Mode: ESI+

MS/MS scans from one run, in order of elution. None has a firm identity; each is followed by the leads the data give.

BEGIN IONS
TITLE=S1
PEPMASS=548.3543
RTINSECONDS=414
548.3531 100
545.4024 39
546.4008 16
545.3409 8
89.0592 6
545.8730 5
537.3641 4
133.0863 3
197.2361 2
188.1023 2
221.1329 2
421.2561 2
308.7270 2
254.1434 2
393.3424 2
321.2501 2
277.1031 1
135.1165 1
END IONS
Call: Fragments with one fitting formula: 133.0863 C6H13O3+, 89.0592 C4H9O2+. Often a marker: 89.0592 (polyethylene glycol unit); isomers are possible.

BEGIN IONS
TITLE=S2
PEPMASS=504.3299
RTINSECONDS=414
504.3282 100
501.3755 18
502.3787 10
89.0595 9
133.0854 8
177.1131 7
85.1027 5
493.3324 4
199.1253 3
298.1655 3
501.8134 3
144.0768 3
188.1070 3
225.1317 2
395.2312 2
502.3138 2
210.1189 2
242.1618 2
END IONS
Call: Fragments with one fitting formula: 144.0768 C5H10N3O2+, 89.0595 C4H9O2+. Often a marker: 89.0595 (polyethylene glycol unit); isomers are possible.

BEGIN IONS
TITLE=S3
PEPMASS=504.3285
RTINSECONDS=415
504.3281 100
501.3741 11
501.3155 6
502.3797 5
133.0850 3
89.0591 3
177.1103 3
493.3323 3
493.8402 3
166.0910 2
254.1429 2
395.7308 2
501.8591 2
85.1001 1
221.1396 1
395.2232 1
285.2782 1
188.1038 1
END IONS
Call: Fragments with one fitting formula: 89.0591 C4H9O2+. Often a marker: 89.0591 (polyethylene glycol unit); isomers are possible.

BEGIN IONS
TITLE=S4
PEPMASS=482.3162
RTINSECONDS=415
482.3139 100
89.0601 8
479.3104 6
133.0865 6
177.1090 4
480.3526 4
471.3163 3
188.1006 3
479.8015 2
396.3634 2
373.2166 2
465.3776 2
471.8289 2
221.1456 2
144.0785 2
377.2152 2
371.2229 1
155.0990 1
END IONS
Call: Fragments with one fitting formula: 133.0865 C6H13O3+, 89.0601 C4H9O2+. Often a marker: 133.0865 (polyethylene glycol unit), 89.0601 (polyethylene glycol unit); isomers are possible.

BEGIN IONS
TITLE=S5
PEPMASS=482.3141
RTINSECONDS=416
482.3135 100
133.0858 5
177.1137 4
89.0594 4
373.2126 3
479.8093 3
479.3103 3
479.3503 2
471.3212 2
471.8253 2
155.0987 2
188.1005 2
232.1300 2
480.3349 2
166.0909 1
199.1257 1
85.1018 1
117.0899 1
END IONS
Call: Fragments with one fitting formula: 133.0858 C6H13O3+, 89.0594 C4H9O2+, 85.1018 C6H13+. Often a marker: 133.0858 (polyethylene glycol unit), 89.0594 (polyethylene glycol unit); isomers are possible.

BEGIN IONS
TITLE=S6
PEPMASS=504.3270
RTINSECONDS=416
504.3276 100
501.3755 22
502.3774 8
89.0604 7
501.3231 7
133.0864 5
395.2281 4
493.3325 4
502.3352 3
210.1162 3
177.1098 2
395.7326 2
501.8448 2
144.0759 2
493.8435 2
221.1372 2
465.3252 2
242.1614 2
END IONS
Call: Fragments with one fitting formula: 133.0864 C6H13O3+, 89.0604 C4H9O2+. Often a marker: 133.0864 (polyethylene glycol unit), 89.0604 (polyethylene glycol unit); isomers are possible.

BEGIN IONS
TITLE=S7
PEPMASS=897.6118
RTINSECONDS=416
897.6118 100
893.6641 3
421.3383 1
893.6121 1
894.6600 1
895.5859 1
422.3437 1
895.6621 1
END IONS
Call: Ion formula probably C44H90NaO16+. This ion alone may not settle the call.

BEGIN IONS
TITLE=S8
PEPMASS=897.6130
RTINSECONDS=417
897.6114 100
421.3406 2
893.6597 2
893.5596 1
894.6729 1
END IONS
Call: Ion formula probably C44H90NaO16+. This ion alone may not settle the call.
